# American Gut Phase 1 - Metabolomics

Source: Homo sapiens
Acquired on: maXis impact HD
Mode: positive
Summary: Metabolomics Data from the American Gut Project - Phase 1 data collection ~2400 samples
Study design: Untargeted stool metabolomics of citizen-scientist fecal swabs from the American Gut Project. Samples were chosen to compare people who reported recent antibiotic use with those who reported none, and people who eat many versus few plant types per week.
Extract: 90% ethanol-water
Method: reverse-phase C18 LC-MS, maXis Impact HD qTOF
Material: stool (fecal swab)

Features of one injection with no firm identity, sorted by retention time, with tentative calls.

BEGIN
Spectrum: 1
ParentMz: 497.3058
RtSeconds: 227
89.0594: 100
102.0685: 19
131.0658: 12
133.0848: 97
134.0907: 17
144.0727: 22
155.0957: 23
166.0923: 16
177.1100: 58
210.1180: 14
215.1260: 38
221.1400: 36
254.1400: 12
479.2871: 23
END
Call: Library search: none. No confident formula. Fragments with one fitting formula: 89.0594 C4H9O2+. Often a marker: 89.0594 (polyethylene glycol unit); isomers are possible.

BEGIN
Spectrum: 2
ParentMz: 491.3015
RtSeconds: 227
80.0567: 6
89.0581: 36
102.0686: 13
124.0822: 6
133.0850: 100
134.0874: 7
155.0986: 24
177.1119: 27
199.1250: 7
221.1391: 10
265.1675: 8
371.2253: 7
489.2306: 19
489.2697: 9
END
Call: Ion formula probably C28H43O7+. This ion alone may not settle the call.

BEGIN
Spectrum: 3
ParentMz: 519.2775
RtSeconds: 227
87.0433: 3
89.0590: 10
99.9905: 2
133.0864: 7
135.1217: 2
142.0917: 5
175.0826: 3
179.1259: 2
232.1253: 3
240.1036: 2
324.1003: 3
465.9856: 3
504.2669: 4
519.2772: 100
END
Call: Ion formula probably C25H43O11+. A better scan would help confirm this.

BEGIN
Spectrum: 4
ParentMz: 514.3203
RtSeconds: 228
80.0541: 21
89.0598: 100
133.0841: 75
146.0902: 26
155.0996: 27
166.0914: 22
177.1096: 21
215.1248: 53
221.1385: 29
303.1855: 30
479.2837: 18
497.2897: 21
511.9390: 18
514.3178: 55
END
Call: Ion formula probably C23H48NO11+. A better scan would help confirm this.

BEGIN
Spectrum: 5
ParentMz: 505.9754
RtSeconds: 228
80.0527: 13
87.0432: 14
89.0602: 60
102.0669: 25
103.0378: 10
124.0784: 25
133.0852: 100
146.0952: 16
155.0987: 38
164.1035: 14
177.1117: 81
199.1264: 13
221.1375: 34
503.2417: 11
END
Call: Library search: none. No confident formula. Fragments with one fitting formula: 103.0378 C4H7O3+, 89.0602 C4H9O2+, 87.0432 C4H7O2+. Often a marker: 89.0602 (polyethylene glycol unit); isomers are possible.

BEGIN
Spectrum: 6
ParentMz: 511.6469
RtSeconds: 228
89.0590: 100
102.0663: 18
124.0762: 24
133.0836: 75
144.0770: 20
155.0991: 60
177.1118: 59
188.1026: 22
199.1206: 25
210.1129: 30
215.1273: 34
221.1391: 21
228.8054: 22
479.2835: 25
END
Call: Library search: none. No confident formula. Fragments with one fitting formula: 124.0762 C7H10NO+, 89.0590 C4H9O2+. Often a marker: 89.0590 (polyethylene glycol unit); isomers are possible.

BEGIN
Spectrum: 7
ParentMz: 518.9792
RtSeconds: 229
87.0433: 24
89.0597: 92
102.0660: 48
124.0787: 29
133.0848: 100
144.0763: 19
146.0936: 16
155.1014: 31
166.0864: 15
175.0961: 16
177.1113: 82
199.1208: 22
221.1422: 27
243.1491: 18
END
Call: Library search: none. No confident formula. Fragments with one fitting formula: 144.0763 C5H10N3O2+, 89.0597 C4H9O2+, 87.0433 C4H7O2+. Often a marker: 89.0597 (polyethylene glycol unit); isomers are possible.

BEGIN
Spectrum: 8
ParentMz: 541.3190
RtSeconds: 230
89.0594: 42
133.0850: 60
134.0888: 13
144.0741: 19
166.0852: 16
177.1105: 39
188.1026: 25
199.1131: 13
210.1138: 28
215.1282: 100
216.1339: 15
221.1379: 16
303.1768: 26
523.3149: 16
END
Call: Ion formula probably C25H49O12+. A better scan would help confirm this.

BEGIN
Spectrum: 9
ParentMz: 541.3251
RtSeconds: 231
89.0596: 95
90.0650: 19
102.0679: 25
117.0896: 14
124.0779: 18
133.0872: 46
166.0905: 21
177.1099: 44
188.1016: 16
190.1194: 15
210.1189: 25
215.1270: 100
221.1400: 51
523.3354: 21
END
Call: Ion formula probably C25H49O12+. A better scan would help confirm this.

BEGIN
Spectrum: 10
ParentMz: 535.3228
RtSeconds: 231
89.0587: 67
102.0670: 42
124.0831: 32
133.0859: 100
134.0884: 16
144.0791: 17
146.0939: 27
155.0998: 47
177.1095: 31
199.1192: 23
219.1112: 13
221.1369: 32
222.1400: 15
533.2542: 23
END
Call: Ion formula probably C30H47O8+. A better scan would help confirm this.

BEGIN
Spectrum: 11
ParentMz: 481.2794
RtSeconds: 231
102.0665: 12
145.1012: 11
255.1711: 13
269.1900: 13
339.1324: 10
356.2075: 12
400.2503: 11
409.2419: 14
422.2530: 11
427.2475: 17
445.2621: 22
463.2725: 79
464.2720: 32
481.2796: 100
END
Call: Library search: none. No confident formula. Losses from the precursor: 3 H2O to 427.2475. Fragments with one fitting formula: 145.1012 C11H13+.

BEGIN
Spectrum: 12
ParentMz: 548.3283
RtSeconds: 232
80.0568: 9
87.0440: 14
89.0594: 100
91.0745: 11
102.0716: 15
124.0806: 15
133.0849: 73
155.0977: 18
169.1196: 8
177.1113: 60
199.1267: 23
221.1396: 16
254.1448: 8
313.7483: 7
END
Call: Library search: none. No confident formula. Fragments with one fitting formula: 91.0745 C4H11O2+, 89.0594 C4H9O2+, 87.0440 C4H7O2+. Often a marker: 89.0594 (polyethylene glycol unit); isomers are possible.

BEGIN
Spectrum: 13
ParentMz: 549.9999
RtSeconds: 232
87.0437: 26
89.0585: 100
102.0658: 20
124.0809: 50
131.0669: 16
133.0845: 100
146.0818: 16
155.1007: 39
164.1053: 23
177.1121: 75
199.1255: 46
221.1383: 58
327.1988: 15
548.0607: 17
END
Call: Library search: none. No confident formula. Fragments with one fitting formula: 146.0818 C6H12NO3+, 102.0658 C3H8N3O+, 87.0437 C4H7O2+.

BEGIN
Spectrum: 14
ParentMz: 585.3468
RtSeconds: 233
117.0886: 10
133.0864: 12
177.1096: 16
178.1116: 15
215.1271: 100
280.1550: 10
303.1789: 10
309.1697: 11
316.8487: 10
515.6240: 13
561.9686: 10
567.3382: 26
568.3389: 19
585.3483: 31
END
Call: C27H53O13+; most likely C27H52O13 as [M+H]+. No structure assigned. A better scan would help confirm this.
Assigned peaks: 133.0864: C6H13O3+; 215.1271: C11H19O4+; 303.1789: C15H27O6+; 309.1697: C17H25O5+; 567.3382: C27H51O12+ (loss of H2O); 585.3483: C27H53O13+ (precursor)
Possible structures for C27H52O13 [M+H]+ (probability): O=C(O)CCCCCCCC(=O)OCCOCCOCCOCCOCCOCCOCCOCCOCCO (in silico), p=0.07; C#CCOCCOCCOCCOCCOCCOCCOCCOCCOCCOCCOCCOCCO, p=0.05; none of these, p=0.88

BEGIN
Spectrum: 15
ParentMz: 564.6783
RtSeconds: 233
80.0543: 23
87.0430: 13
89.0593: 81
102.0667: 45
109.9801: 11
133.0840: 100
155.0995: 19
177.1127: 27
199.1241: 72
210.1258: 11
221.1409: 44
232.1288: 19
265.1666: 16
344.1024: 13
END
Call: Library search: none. No confident formula. Fragments with one fitting formula: 89.0593 C4H9O2+, 87.0430 C4H7O2+. Often a marker: 89.0593 (polyethylene glycol unit); isomers are possible.

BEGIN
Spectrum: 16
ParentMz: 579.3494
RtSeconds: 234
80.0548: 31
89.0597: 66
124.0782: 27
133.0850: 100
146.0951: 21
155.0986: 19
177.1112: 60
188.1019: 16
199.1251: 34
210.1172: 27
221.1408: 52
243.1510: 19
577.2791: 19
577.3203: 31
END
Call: Ion formula probably C32H51O9+. A better scan would help confirm this. Much of the strong signal is not assigned to this ion.

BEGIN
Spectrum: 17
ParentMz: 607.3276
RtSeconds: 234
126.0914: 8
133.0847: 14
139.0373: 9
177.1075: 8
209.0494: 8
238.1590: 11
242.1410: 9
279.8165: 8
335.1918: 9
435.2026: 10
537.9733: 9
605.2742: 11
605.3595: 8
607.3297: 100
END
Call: Ion formula probably C27H52NaO13+. This ion alone may not settle the call.

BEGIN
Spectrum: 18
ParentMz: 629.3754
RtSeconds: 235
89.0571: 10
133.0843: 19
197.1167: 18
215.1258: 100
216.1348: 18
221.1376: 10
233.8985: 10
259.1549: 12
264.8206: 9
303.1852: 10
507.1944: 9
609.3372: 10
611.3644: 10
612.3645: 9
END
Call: Ion formula probably C29H57O14+. A better scan would help confirm this.

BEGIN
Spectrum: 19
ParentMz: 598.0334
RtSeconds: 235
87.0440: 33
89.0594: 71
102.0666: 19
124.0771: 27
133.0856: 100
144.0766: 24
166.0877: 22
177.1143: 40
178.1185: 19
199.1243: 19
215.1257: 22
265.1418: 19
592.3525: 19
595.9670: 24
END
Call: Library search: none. No confident formula. Fragments with one fitting formula: 89.0594 C4H9O2+, 87.0440 C4H7O2+. Often a marker: 89.0594 (polyethylene glycol unit); isomers are possible.

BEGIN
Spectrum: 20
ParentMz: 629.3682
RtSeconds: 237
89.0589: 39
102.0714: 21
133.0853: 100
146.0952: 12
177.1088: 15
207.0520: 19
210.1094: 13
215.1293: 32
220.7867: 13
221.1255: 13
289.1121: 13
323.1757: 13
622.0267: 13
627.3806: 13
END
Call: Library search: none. No confident formula. Fragments with one fitting formula: 89.0589 C4H9O2+. Often a marker: 89.0589 (polyethylene glycol unit); isomers are possible.

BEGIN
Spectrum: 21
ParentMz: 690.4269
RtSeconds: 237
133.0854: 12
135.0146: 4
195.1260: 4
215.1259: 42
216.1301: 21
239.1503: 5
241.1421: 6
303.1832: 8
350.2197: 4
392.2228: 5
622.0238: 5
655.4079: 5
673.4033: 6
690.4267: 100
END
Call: Ion formula C31H64NO15+; adduct and structure open. A better scan would help confirm this.

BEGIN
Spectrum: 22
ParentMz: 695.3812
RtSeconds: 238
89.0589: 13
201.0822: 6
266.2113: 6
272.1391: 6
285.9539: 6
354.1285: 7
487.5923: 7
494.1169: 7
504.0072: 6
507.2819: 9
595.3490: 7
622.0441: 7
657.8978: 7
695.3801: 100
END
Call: Ion formula C31H60NaO15+; adduct and structure open. This ion alone may not settle the call.

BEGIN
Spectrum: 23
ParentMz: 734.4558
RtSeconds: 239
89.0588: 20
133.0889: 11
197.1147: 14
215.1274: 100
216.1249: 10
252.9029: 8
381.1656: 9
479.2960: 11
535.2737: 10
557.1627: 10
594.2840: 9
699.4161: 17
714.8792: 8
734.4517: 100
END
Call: C33H68NO16+; most likely C33H64O16 as [M+NH4]+. No structure assigned. A better scan would help confirm this.
Assigned peaks: 89.0588: C4H9O2+; 215.1274: C11H19O4+; 699.4161: C33H63O15+ (loss of H2O + NH3); 734.4517: C33H68NO16+ (precursor)
Possible structures for C33H64O16 [M+NH4]+ (probability): O=C(O)CCCCCCCC(=O)OCCOCCOCCOCCOCCOCCOCCOCCOCCOCCOCCOCCO (in silico), p=0.16; none of these, p=0.84

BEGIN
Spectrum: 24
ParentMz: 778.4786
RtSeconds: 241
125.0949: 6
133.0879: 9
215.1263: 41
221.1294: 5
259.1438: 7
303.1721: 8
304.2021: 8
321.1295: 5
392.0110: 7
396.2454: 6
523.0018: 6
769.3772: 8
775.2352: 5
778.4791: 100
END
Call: Ion formula C35H72NO17+; adduct and structure open. A better scan would help confirm this.
Assigned peaks: 125.0949: C8H13O+; 215.1263: C11H19O4+; 303.1721: C22H23O+; 304.2021: C19H28O3+•; 396.2454: C29H32O+•; 778.4791: C35H72NO17+ (precursor)

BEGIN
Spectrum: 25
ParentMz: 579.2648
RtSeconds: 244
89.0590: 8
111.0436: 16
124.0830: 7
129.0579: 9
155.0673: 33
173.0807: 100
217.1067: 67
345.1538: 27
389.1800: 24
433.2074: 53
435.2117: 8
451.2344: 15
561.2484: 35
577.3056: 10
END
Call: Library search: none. No confident formula. Losses from the precursor: C6H10O4 to 433.2074. Fragments with one fitting formula: 89.0590 C4H9O2+.

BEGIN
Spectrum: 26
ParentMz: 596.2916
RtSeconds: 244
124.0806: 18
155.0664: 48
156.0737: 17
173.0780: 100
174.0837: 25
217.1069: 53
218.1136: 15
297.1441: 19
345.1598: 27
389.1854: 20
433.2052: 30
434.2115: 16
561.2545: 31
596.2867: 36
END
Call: Ion formula probably C26H46NO14+. A better scan would help confirm this.

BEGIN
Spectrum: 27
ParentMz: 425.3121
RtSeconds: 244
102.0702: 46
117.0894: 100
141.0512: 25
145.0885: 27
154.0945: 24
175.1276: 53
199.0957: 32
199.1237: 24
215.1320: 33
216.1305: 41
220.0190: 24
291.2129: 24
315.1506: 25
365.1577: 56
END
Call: Ion formula probably C21H45O8+. A better scan would help confirm this.

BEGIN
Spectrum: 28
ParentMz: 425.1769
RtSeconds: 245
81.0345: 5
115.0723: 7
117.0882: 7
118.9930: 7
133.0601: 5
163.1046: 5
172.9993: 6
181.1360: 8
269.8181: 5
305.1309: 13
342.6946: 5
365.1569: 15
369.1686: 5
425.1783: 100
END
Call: Ion formula probably C19H30NaO9+. A better scan would help confirm this.

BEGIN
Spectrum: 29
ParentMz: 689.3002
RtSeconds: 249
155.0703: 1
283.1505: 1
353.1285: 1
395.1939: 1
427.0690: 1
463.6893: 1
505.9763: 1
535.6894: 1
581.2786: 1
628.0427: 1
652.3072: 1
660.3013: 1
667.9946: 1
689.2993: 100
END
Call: Ion formula probably C30H50NaO16+. This ion alone may not settle the call.
